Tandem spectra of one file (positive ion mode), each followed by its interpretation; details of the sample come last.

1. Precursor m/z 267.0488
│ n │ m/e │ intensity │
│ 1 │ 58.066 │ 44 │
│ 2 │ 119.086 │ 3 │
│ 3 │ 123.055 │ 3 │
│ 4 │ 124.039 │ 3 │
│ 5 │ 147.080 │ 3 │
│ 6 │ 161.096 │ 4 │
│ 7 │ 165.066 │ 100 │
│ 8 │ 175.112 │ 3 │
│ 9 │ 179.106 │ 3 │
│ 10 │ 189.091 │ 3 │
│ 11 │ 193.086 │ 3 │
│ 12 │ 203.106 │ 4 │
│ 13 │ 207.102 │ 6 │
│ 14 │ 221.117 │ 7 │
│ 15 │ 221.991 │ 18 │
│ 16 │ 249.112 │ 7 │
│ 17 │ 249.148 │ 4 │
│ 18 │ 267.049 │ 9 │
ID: Composition C12H16BrN2+; not identified further. Some main peaks are unassigned, so the spectrum may be mixed. Retention 4.3 min.

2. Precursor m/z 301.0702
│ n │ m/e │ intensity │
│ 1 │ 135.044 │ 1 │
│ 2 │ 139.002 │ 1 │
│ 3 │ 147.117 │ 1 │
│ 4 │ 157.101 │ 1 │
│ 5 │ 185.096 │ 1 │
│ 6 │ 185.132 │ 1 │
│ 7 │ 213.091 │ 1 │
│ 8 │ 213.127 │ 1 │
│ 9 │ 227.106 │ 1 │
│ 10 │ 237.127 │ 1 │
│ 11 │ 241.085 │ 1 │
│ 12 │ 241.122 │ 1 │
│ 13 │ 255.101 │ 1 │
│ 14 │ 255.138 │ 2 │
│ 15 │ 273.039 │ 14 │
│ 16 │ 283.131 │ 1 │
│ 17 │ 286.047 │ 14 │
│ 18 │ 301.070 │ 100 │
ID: Composition C16H13O6+; not identified further. Retention 4.2 min.

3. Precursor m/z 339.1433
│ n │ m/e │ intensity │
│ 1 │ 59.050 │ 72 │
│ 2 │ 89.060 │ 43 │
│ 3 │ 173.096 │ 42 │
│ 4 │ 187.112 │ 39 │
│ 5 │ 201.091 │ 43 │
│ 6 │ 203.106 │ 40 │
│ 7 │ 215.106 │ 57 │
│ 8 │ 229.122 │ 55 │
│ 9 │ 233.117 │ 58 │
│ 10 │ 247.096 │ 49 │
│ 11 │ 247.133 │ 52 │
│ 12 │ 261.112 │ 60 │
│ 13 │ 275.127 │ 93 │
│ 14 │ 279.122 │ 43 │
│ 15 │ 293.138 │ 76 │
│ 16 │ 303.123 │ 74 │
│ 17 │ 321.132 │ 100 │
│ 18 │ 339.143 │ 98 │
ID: Likely formula C17H22O7 ([M+H]+, ion C17H23O7+). (p = 0.92). Retention 4.3 min.
Peak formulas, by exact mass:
- m/z 59.050 C3H7O+
- m/z 89.060 C4H9O2+
- m/z 173.096 C12H13O+
- m/z 187.112 C13H15O+
- m/z 201.091 C13H13O2+
- m/z 203.106 C13H15O2+
- m/z 215.106 C14H15O2+
- m/z 229.122 C15H17O2+
- m/z 233.117 C14H17O3+
- m/z 247.096 C14H15O4+
- m/z 247.133 C15H19O3+
- m/z 261.112 C15H17O4+
- m/z 279.122 C15H19O5+
- m/z 303.123 C17H19O5+
- m/z 339.143 precursor

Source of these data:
Source given for the study: environmental samples
MS platform: QExactive+
Treatment: DOM plus high algal extract (45 ug)
Material: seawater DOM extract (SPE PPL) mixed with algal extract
Title: DOM LCMS Interlab Ring Trial - Lab 9
Tags: Interlab DOM LCMS ring trial
Repository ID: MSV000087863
